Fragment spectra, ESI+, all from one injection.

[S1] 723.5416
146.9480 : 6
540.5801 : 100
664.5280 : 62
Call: Composition C39H77N2NaO6P+; not identified further. This scan alone may not settle the call. RT 1349 s.

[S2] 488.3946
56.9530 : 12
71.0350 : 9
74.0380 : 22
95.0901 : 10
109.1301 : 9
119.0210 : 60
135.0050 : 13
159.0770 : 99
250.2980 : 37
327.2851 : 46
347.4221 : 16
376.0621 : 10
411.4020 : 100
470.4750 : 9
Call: Composition C27H54NO6+; not identified further. This scan alone may not settle the call. Much of the strong signal is not assigned to this ion. RT 1348 s.

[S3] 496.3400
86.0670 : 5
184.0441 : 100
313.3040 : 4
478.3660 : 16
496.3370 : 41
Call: Best ion formula, uncertain: C24H51NO7P+. RT 1350 s.

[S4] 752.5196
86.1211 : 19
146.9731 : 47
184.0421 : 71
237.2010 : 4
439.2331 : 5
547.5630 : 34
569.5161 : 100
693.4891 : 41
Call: Composition C40H76NNaO8P+; not identified further. This scan alone may not settle the call. RT 1355 s.

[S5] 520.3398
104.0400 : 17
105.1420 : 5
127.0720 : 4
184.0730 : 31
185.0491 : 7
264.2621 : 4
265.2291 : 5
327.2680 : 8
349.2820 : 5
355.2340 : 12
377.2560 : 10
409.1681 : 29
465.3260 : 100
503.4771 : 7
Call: Best ion formula, uncertain: C26H51NO7P+. RT 1348 s.

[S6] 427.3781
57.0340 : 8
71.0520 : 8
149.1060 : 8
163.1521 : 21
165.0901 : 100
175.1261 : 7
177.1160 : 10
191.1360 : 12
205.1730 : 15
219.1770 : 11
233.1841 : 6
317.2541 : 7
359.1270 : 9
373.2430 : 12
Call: Best ion formula, uncertain: C26H51O4+. Confidence 0.85. RT 1353 s.
Ranked candidates for C26H50O4 [M+H]+: Dioctyl sebacate, CCCCCCCCOC(=O)CCCCCCCCC(=O)OCCCCCCCC, p=0.09 | bis(8-methylnonyl) hexanedioate, CC(C)CCCCCCCOC(=O)CCCCC(=O)OCCCCCCCC(C)C, p=0.06 | 12-tetradecanoyloxydodecanoic acid, CCCCCCCCCCCCCC(=O)OCCCCCCCCCCCC(=O)O, p=0.05 | not listed, p=0.80
Peak formulas, by exact mass: 165.0901: C10H13O2+ | 57.0340: C3H5O+

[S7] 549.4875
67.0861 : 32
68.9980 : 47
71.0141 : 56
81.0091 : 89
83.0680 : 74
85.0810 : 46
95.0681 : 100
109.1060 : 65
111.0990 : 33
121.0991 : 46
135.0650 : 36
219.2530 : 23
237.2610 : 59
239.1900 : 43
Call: Composition C35H65O4+; not identified further. This scan alone may not settle the call. RT 1353 s.

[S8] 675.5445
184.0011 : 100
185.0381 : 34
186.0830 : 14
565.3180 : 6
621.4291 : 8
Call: Composition C37H76N2O6P+; not identified further. This scan alone may not settle the call. RT 1354 s.

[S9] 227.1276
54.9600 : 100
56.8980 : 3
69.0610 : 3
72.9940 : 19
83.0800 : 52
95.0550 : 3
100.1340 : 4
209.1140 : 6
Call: Composition C12H19O4+; not identified further. This scan alone may not settle the call. Much of the strong signal is not assigned to this ion. RT 1354 s.

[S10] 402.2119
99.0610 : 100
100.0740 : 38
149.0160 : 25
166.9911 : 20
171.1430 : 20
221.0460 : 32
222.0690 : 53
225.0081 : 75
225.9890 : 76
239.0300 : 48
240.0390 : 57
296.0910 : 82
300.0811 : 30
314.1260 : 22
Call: Likely siloxane background ion. This scan alone may not settle the call. Confidence 0.93. RT 1355 s.

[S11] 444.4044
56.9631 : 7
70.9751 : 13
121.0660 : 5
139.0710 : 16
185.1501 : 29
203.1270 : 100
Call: Best ion formula, uncertain: C26H54NO4+. Confidence 0.68. RT 1351 s.
Ranked candidates for C26H50O4 [M+NH4]+: 10-O-octan-2-yl 1-O-octyl decanedioate, CCCCCCCCOC(=O)CCCCCCCCC(=O)OC(C)CCCCCC, p=0.16 | Dioctyl sebacate, CCCCCCCCOC(=O)CCCCCCCCC(=O)OCCCCCCCC, p=0.09 | 10-O-decan-2-yl 1-O-hexyl decanedioate, CCCCCCCCC(C)OC(=O)CCCCCCCCC(=O)OCCCCCC, p=0.06 | dioctan-2-yl decanedioate, CCCCCCC(C)OC(=O)CCCCCCCCC(=O)OC(C)CCCCCC, p=0.05 | 1-O-decyl 10-O-hexan-2-yl decanedioate, CCCCCCCCCCOC(=O)CCCCCCCCC(=O)OC(C)CCCC, p=0.04 | not listed, p=0.60
Peak formulas, by exact mass: 203.1270: C10H19O4+

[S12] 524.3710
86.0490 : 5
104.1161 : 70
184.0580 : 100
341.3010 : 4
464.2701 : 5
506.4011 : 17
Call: Best ion formula, uncertain: C26H55NO7P+. This scan alone may not settle the call. RT 1349 s.

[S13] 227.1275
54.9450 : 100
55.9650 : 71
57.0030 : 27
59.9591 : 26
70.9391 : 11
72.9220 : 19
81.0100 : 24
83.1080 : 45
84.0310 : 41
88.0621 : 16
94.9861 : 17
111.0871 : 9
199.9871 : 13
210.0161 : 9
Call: Composition C12H19O4+; not identified further. This scan alone may not settle the call. Much of the strong signal is not assigned to this ion. RT 1355 s.

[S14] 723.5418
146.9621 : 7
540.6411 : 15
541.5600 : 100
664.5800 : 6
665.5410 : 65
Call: Composition C39H77N2NaO6P+; not identified further. This scan alone may not settle the call. RT 1350 s.

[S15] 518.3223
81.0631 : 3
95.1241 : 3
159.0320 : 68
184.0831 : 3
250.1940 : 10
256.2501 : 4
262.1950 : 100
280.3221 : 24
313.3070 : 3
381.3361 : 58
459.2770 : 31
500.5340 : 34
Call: Best ion formula, uncertain: C24H50NNaO7P+. This scan alone may not settle the call. RT 1351 s.

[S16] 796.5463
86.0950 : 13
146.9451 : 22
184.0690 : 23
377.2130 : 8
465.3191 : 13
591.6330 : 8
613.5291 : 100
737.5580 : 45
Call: Probably PC 34:2;O, C42H80NO9P, as [M+Na]+. This scan alone may not settle the call. Confidence 0.81. RT 1352 s.
Peak formulas, by exact mass: 146.9451: CHNaO5P+

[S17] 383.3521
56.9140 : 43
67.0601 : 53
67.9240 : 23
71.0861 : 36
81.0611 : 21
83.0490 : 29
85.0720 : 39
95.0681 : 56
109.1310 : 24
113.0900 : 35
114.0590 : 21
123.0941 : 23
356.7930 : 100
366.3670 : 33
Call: Composition C24H47O3+; not identified further. This scan alone may not settle the call. Much of the strong signal is not assigned to this ion. RT 1351 s.

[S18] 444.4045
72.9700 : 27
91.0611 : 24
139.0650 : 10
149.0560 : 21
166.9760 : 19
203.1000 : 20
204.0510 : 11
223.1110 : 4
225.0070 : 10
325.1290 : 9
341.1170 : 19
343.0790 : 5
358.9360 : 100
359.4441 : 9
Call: Best ion formula, uncertain: C26H54NO4+. Much of the strong signal is not assigned to this ion. RT 1353 s.

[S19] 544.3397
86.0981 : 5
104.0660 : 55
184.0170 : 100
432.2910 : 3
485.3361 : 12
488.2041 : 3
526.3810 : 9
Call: Best ion formula, uncertain: C28H51NO7P+. This scan alone may not settle the call. RT 1356 s.

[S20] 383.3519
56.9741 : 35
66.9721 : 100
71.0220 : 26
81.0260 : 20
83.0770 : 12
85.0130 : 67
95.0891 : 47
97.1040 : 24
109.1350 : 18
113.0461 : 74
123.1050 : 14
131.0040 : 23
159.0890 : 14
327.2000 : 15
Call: No formula scored well. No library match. RT 1349 s.

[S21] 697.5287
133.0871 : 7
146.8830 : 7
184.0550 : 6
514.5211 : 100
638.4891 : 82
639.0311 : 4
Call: Probably SM 32:1;O2, C37H75N2O6P, as [M+Na]+. This scan alone may not settle the call. Confidence 0.71. RT 1353 s.
Peak formulas, by exact mass: 638.4891: C37H69NO5P+ (loss of H6NNaO)

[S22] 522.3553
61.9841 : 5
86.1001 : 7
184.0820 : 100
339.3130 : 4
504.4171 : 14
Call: Composition C26H53NO7P+; not identified further. This scan alone may not settle the call. RT 1352 s.

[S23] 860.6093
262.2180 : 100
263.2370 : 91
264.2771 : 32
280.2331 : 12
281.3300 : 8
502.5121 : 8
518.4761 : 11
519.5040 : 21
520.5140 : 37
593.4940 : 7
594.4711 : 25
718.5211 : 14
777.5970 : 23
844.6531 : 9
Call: Composition C46H86NO13+; not identified further. This scan alone may not settle the call. RT 1349 s.

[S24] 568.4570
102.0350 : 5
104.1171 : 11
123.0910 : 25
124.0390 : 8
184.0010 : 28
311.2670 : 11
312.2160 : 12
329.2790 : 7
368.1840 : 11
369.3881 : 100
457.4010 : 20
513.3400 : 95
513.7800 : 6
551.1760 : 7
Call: No formula scored well. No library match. RT 1352 s.

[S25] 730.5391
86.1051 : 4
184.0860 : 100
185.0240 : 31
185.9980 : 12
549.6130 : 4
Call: Likely formula C40H76NO8P ([M+H]+, ion C40H77NO8P+). Class: Glycerophospholipids. This scan alone may not settle the call. Confidence 0.90. RT 1351 s.
Peak formulas, by exact mass: 185.0240: C7H8NO3P+•

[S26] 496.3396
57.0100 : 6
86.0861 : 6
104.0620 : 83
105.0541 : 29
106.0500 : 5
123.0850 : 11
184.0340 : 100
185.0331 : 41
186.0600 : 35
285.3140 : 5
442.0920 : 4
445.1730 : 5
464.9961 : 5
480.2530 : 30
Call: Best ion formula, uncertain: C24H51NO7P+. RT 1353 s.

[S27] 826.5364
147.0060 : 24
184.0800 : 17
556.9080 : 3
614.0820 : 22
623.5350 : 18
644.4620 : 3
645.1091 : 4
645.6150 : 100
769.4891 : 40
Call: Composition C46H78NNaO8P+; not identified further. This scan alone may not settle the call. Much of the strong signal is not assigned to this ion. RT 1349 s.

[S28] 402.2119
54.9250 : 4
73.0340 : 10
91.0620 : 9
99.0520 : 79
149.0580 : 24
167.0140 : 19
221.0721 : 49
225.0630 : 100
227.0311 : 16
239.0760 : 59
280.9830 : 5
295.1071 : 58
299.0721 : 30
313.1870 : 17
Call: Likely siloxane background ion. This scan alone may not settle the call. Confidence 0.93. RT 1351 s.

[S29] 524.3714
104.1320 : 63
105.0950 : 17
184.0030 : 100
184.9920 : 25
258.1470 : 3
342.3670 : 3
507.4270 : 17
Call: Composition C26H55NO7P+; not identified further. Much of the strong signal is not assigned to this ion. RT 1351 s.

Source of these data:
Organism: Homo sapiens
Acquired on: Orbitrap Eclipse
Preparation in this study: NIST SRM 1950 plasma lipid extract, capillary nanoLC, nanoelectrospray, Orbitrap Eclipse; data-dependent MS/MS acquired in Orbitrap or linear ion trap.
Method: MS/MS in quadrupole linear ion trap
Material: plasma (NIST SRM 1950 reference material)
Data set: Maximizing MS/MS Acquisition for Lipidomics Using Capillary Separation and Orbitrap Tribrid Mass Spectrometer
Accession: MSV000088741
